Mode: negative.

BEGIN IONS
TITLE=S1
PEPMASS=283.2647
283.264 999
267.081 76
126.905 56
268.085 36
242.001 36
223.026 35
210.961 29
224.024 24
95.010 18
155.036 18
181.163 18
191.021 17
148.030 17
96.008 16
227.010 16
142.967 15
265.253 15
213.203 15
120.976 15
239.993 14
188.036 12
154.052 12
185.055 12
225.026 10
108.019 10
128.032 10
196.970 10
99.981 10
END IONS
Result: Tentative composition C18H35O2-. May be an in-source fragment. RT 15.7 min.

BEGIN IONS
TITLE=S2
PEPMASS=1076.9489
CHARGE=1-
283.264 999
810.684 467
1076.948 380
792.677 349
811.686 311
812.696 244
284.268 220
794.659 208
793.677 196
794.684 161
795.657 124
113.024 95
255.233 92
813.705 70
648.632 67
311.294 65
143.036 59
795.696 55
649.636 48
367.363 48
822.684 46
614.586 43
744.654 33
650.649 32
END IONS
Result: C66H126NO9-; most likely C66H127NO9 as [M-H]-. No structure assigned. (p = 0.72). RT 15.7 min.
Structure candidates for C66H127NO9 [M-H]-, most likely first: CCCCCCCCCCCCCC=CC(O)C(COC1OC(CO)C(O)C(O)C1OC(=O)CCCCCCCCCCCCCCCCC)NC(=O)CCCCCCCCCCCCCCCCCCCCCCC (in silico): 17% | none of these: 83%
Assigned peaks: 113.024 C5H5O3- | 143.036 C6H7O4- | 255.233 C16H31O2- | 283.264 C18H35O2- | 311.294 C20H39O2- | 614.586 C41H76NO2- | 648.632 C42H82NO3- | 792.677 C48H90NO7- | 794.659 C47H88NO8- | 794.684 C48H92NO7- | 810.684 C48H92NO8- | 812.696 C48H94NO8- | 822.684 C49H92NO8- | 1076.948 C66H126NO9- (precursor)

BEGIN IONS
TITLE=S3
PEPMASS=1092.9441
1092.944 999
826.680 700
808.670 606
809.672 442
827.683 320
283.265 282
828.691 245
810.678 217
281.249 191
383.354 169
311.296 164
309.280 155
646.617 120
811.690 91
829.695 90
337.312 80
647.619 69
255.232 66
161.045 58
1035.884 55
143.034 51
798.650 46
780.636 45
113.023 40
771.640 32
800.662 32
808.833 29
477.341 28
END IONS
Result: C66H126NO10-; most likely C66H127NO10 as [M-H]-. No structure assigned. Likely class: Sphingolipids. (p = 0.91). RT 15.7 min.
Structure candidates for C66H127NO10 [M-H]-, most likely first: CCCCCCCCCCCCCC=CC(O)C(COC1OC(CO)C(O)C(O)C1OC(=O)CCCCCCCCCCCCCCCCC)NC(=O)C(O)CCCCCCCCCCCCCCCCCCCCCC: 8% | CCCCCCCCCCCCCC=CC(O)C(COC1OC(CO)C(O)C(O)C1O)NC(=O)C(CCCCCCCCCCCCCCCCCCCCCC)OC(=O)CCCCCCCCCCCCCCCCC: 7% | none of these: 85%
Assigned peaks: 113.023 C5H5O3- | 143.034 C6H7O4- | 161.045 C6H9O5- | 255.232 C16H31O2- | 281.249 C18H33O2- | 283.265 C18H35O2- | 309.280 C20H37O2- | 311.296 C20H39O2- | 337.312 C22H41O2- | 383.354 C24H47O3- | 646.617 C42H80NO3- | 771.640 C45H87O9- | 780.636 C46H86NO8- | 798.650 C46H88NO9- | 800.662 C46H90NO9- | 808.670 C48H90NO8- | 808.833 C56H106NO- | 826.680 C48H92NO9- | 828.691 C48H94NO9- | 1035.884 C63H119O10- loss of C3H7N | 1092.944 C66H126NO10- (precursor)

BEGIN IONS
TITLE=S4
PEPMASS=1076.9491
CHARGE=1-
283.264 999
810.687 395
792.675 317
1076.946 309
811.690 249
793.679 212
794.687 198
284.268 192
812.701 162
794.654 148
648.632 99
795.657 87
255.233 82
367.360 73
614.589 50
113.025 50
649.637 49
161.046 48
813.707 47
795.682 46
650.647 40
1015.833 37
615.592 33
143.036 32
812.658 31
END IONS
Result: C66H126NO9-; most likely C66H127NO9 as [M-H]-. No structure assigned. (p = 0.72). RT 15.7 min.
Structure candidates for C66H127NO9 [M-H]-, most likely first: CCCCCCCCCCCCCC=CC(O)C(COC1OC(CO)C(O)C(O)C1OC(=O)CCCCCCCCCCCCCCCCC)NC(=O)CCCCCCCCCCCCCCCCCCCCCCC (in silico): 17% | none of these: 83%
Assigned peaks: 113.025 C5H5O3- | 161.046 C6H9O5- | 255.233 C16H31O2- | 283.264 C18H35O2- | 367.360 C24H47O2- | 614.589 C41H76NO2- | 648.632 C42H82NO3- | 650.647 C42H84NO3- | 792.675 C48H90NO7- | 794.654 C47H88NO8- | 794.687 C48H92NO7- | 810.687 C48H92NO8- | 812.701 C48H94NO8- | 1076.946 C66H126NO9- (precursor)

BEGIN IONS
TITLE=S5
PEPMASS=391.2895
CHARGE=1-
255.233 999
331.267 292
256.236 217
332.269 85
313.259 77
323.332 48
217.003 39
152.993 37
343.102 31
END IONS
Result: Mass differences fit C2H4O2 to 331.267. Candidate ion formulas, none certain: C24H39O4- (score 0.20, explains 36%). RT 15.7 min.

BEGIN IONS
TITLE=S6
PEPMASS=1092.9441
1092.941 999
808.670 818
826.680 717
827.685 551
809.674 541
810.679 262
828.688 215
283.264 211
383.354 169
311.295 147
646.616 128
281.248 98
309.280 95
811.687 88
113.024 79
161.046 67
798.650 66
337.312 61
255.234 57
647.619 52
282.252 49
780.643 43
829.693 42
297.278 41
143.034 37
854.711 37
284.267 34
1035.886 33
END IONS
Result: C66H126NO10-; most likely C66H127NO10 as [M-H]-. No structure assigned. Likely class: Sphingolipids. (p = 0.92). RT 15.7 min.
Structure candidates for C66H127NO10 [M-H]-, most likely first: CCCCCCCCCCCCCC=CC(O)C(COC1OC(CO)C(O)C(O)C1OC(=O)CCCCCCCCCCCCCCCCC)NC(=O)C(O)CCCCCCCCCCCCCCCCCCCCCC: 8% | CCCCCCCCCCCCCC=CC(O)C(COC1OC(CO)C(O)C(O)C1O)NC(=O)C(CCCCCCCCCCCCCCCCCCCCCC)OC(=O)CCCCCCCCCCCCCCCCC: 7% | none of these: 85%
Assigned peaks: 113.024 C5H5O3- | 143.034 C6H7O4- | 161.046 C6H9O5- | 255.234 C16H31O2- | 281.248 C18H33O2- | 283.264 C18H35O2- | 297.278 C19H37O2- | 309.280 C20H37O2- | 311.295 C20H39O2- | 337.312 C22H41O2- | 383.354 C24H47O3- | 646.616 C42H80NO3- | 780.643 C46H86NO8- | 798.650 C46H88NO9- | 808.670 C48H90NO8- | 826.680 C48H92NO9- | 854.711 C50H96NO9- | 1035.886 C63H119O10- loss of C3H7N | 1092.941 C66H126NO10- (precursor)

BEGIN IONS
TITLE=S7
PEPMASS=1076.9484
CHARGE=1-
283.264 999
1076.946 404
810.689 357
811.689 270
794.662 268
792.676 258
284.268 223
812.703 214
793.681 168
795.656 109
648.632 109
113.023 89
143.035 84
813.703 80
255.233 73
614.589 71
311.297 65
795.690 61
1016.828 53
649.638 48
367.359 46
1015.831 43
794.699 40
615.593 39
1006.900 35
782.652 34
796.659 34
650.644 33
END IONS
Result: C66H126NO9-; most likely C66H127NO9 as [M-H]-. No structure assigned. (p = 0.71). RT 15.7 min.
Structure candidates for C66H127NO9 [M-H]-, most likely first: CCCCCCCCCCCCCC=CC(O)C(COC1OC(CO)C(O)C(O)C1OC(=O)CCCCCCCCCCCCCCCCC)NC(=O)CCCCCCCCCCCCCCCCCCCCCCC (in silico): 17% | none of these: 83%
Assigned peaks: 113.023 C5H5O3- | 143.035 C6H7O4- | 255.233 C16H31O2- | 283.264 C18H35O2- | 311.297 C20H39O2- | 367.359 C24H47O2- | 614.589 C41H76NO2- | 648.632 C42H82NO3- | 792.676 C48H90NO7- | 810.689 C48H92NO8- | 812.703 C48H94NO8- | 1076.946 C66H126NO9- (precursor)

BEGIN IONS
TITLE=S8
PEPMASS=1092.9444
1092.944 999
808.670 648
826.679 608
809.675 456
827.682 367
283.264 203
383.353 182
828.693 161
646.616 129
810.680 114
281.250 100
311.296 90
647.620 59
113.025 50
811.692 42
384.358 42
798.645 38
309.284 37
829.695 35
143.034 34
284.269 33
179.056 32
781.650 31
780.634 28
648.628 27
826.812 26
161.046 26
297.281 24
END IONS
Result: C66H126NO10-; most likely C66H127NO10 as [M-H]-. No structure assigned. Likely class: Sphingolipids. (p = 0.92). RT 15.7 min.
Structure candidates for C66H127NO10 [M-H]-, most likely first: CCCCCCCCCCCCCC=CC(O)C(COC1OC(CO)C(O)C(O)C1OC(=O)CCCCCCCCCCCCCCCCC)NC(=O)C(O)CCCCCCCCCCCCCCCCCCCCCC: 8% | CCCCCCCCCCCCCC=CC(O)C(COC1OC(CO)C(O)C(O)C1O)NC(=O)C(CCCCCCCCCCCCCCCCCCCCCC)OC(=O)CCCCCCCCCCCCCCCCC: 7% | none of these: 85%
Assigned peaks: 113.025 C5H5O3- | 143.034 C6H7O4- | 161.046 C6H9O5- | 179.056 C6H11O6- | 281.250 C18H33O2- | 283.264 C18H35O2- | 311.296 C20H39O2- | 383.353 C24H47O3- | 646.616 C42H80NO3- | 648.628 C42H82NO3- | 780.634 C46H86NO8- | 781.650 C47H89O8- | 798.645 C46H88NO9- | 808.670 C48H90NO8- | 826.679 C48H92NO9- | 828.693 C48H94NO9- | 1092.944 C66H126NO10- (precursor)

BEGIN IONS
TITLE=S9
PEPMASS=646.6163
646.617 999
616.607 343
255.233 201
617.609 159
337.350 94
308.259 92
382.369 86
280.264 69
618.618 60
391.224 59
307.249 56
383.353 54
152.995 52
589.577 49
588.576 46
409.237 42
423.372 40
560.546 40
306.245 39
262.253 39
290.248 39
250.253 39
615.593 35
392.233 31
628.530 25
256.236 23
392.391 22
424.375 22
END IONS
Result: Tentative composition C42H80NO3-. (p = 0.58). RT 15.8 min.
Structure candidates for C42H81NO3 [M-H]-, most likely first: CCCCCCCCCC=CCCC=CCC(CO)NC(=O)C(O)CCCCCCCCCCCCCCCCCCCCCC (in silico): 19% | none of these: 81%
Assigned peaks: 250.253 C17H32N- | 255.233 C16H31O2- | 262.253 C18H32N- | 280.264 C18H34NO- | 290.248 C19H32NO- | 306.245 C19H32NO2- | 308.259 C19H34NO2- | 337.350 C23H45O- | 382.369 C24H48NO2- | 383.353 C24H47O3- | 392.391 C26H50NO- | 560.546 C37H70NO2- loss of C5H10O | 588.576 C39H74NO2- loss of C3H6O | 616.607 C41H78NO2- loss of CH2O | 618.618 C41H80NO2- loss of CO | 646.617 C42H80NO3- (precursor)

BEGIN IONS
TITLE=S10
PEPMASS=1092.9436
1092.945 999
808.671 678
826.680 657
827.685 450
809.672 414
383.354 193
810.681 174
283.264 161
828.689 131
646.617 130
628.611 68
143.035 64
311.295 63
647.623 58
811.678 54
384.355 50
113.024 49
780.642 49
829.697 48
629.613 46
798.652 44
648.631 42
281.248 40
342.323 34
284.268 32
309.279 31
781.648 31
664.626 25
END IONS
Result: C66H126NO10-; most likely C66H127NO10 as [M-H]-. No structure assigned. Likely class: Sphingolipids. (p = 0.92). RT 15.8 min.
Structure candidates for C66H127NO10 [M-H]-, most likely first: CCCCCCCCCCCCCC=CC(O)C(COC1OC(CO)C(O)C(O)C1OC(=O)CCCCCCCCCCCCCCCCC)NC(=O)C(O)CCCCCCCCCCCCCCCCCCCCCC: 8% | CCCCCCCCCCCCCC=CC(O)C(COC1OC(CO)C(O)C(O)C1O)NC(=O)C(CCCCCCCCCCCCCCCCCCCCCC)OC(=O)CCCCCCCCCCCCCCCCC: 7% | none of these: 85%
Assigned peaks: 113.024 C5H5O3- | 143.035 C6H7O4- | 281.248 C18H33O2- | 283.264 C18H35O2- | 309.279 C20H37O2- | 311.295 C20H39O2- | 383.354 C24H47O3- | 629.613 C39H81O5- | 646.617 C42H80NO3- | 648.631 C42H82NO3- | 780.642 C46H86NO8- | 798.652 C46H88NO9- | 808.671 C48H90NO8- | 810.681 C48H92NO8- | 826.680 C48H92NO9- | 1092.945 C66H126NO10- (precursor)

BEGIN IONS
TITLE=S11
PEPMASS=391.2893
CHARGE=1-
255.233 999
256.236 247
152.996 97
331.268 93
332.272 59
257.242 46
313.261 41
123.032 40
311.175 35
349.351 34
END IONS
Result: Tentative composition C24H39O4-. (p = 0.54). RT 15.8 min.
Structure candidates for C24H40O4 [M-H]-, most likely first: 2-(3,4-dihydroxyphenyl)ethyl hexadecanoate, CCCCCCCCCCCCCCCC(=O)OCCc1ccc(O)c(O)c1: 23% | none of these: 77%
Assigned peaks: 255.233 C16H31O2-

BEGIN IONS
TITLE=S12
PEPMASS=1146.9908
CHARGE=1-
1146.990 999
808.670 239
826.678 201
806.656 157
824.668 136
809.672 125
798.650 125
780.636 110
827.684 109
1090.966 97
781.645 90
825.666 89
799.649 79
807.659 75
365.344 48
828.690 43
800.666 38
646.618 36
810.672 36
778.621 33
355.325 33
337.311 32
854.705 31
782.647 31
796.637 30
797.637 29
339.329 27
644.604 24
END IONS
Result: Unassigned. RT 15.8 min.

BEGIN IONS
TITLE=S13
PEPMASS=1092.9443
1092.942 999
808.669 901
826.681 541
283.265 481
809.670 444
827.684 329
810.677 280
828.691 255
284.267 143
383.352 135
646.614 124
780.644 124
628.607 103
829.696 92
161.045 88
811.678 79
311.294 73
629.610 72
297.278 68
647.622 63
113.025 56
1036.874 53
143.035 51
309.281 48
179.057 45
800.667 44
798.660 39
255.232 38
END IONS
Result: C66H126NO10-; most likely C66H127NO10 as [M-H]-. No structure assigned. Likely class: Sphingolipids. (p = 0.92). RT 15.8 min.
Structure candidates for C66H127NO10 [M-H]-, most likely first: CCCCCCCCCCCCCC=CC(O)C(COC1OC(CO)C(O)C(O)C1OC(=O)CCCCCCCCCCCCCCCCC)NC(=O)C(O)CCCCCCCCCCCCCCCCCCCCCC: 8% | CCCCCCCCCCCCCC=CC(O)C(COC1OC(CO)C(O)C(O)C1O)NC(=O)C(CCCCCCCCCCCCCCCCCCCCCC)OC(=O)CCCCCCCCCCCCCCCCC: 7% | none of these: 85%
Assigned peaks: 113.025 C5H5O3- | 143.035 C6H7O4- | 161.045 C6H9O5- | 179.057 C6H11O6- | 255.232 C16H31O2- | 283.265 C18H35O2- | 297.278 C19H37O2- | 309.281 C20H37O2- | 311.294 C20H39O2- | 383.352 C24H47O3- | 628.607 C42H78NO2- | 629.610 C39H81O5- | 646.614 C42H80NO3- | 780.644 C46H86NO8- | 800.667 C46H90NO9- | 808.669 C48H90NO8- | 810.677 C48H92NO8- | 826.681 C48H92NO9- | 828.691 C48H94NO9- | 1036.874 C62H118NO10- loss of C4H8 | 1092.942 C66H126NO10- (precursor)

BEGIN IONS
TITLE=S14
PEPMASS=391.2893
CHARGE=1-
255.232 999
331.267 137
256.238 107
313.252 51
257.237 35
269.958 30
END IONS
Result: Tentative composition C24H39O4-. (p = 0.54). RT 15.8 min.
Assigned peaks: 255.232 C16H31O2- | 313.252 C22H33O- loss of C2H6O3 | 331.267 C22H35O2- loss of C2H4O2

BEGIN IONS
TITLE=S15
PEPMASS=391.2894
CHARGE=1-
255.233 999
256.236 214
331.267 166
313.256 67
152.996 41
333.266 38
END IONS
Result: Tentative composition C24H39O4-. (p = 0.54). RT 15.8 min.
Assigned peaks: 255.233 C16H31O2- | 313.256 C22H33O- loss of C2H6O3 | 331.267 C22H35O2- loss of C2H4O2

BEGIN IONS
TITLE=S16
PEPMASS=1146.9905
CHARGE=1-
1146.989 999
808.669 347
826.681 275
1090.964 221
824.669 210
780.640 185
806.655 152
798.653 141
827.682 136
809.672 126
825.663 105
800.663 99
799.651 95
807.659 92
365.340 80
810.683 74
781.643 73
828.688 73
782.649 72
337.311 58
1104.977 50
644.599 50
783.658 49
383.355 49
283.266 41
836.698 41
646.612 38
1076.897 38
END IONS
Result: Mass differences fit C2H2O to 1104.977. RT 15.8 min.

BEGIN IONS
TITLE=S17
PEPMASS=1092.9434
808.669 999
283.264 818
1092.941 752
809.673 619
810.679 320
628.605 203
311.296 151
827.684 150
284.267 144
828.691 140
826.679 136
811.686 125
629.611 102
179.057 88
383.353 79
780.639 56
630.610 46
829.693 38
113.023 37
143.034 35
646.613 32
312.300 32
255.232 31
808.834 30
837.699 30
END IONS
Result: C66H126NO10-; most likely C66H127NO10 as [M-H]-. No structure assigned. Likely class: Sphingolipids. (p = 0.90). RT 15.8 min.
Structure candidates for C66H127NO10 [M-H]-, most likely first: CCCCCCCCCCCCCC=CC(O)C(COC1OC(CO)C(O)C(O)C1OC(=O)CCCCCCCCCCCCCCCCC)NC(=O)C(O)CCCCCCCCCCCCCCCCCCCCCC: 8% | CCCCCCCCCCCCCC=CC(O)C(COC1OC(CO)C(O)C(O)C1O)NC(=O)C(CCCCCCCCCCCCCCCCCCCCCC)OC(=O)CCCCCCCCCCCCCCCCC: 7% | none of these: 85%
Assigned peaks: 179.057 C6H11O6- | 283.264 C18H35O2- | 311.296 C20H39O2- | 383.353 C24H47O3- | 628.605 C42H78NO2- | 629.611 C39H81O5- | 780.639 C46H86NO8- | 808.669 C48H90NO8- | 810.679 C48H92NO8- | 826.679 C48H92NO9- | 828.691 C48H94NO9- | 1092.941 C66H126NO10- (precursor)

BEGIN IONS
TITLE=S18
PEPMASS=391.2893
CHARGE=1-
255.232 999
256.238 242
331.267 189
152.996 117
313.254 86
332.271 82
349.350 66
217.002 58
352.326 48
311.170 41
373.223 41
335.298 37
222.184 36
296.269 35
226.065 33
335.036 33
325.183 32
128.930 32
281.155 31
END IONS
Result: Tentative composition C24H39O4-. (p = 0.54). RT 15.9 min.
Assigned peaks: 255.232 C16H31O2- | 313.254 C22H33O- loss of C2H6O3 | 331.267 C22H35O2- loss of C2H4O2

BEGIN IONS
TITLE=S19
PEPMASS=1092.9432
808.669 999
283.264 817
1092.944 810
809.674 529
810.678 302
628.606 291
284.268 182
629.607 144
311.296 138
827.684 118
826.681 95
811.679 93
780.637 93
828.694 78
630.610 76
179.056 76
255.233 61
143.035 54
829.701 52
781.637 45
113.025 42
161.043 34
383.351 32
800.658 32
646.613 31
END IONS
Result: C66H126NO10-; most likely C66H127NO10 as [M-H]-. No structure assigned. Likely class: Sphingolipids. (p = 0.89). RT 15.9 min.
Structure candidates for C66H127NO10 [M-H]-, most likely first: CCCCCCCCCCCCCC=CC(O)C(COC1OC(CO)C(O)C(O)C1OC(=O)CCCCCCCCCCCCCCCCC)NC(=O)C(O)CCCCCCCCCCCCCCCCCCCCCC: 8% | CCCCCCCCCCCCCC=CC(O)C(COC1OC(CO)C(O)C(O)C1O)NC(=O)C(CCCCCCCCCCCCCCCCCCCCCC)OC(=O)CCCCCCCCCCCCCCCCC: 7% | none of these: 85%
Assigned peaks: 113.025 C5H5O3- | 143.035 C6H7O4- | 179.056 C6H11O6- | 255.233 C16H31O2- | 283.264 C18H35O2- | 311.296 C20H39O2- | 628.606 C42H78NO2- | 780.637 C46H86NO8- | 808.669 C48H90NO8- | 810.678 C48H92NO8- | 826.681 C48H92NO9- | 828.694 C48H94NO9- | 1092.944 C66H126NO10- (precursor)

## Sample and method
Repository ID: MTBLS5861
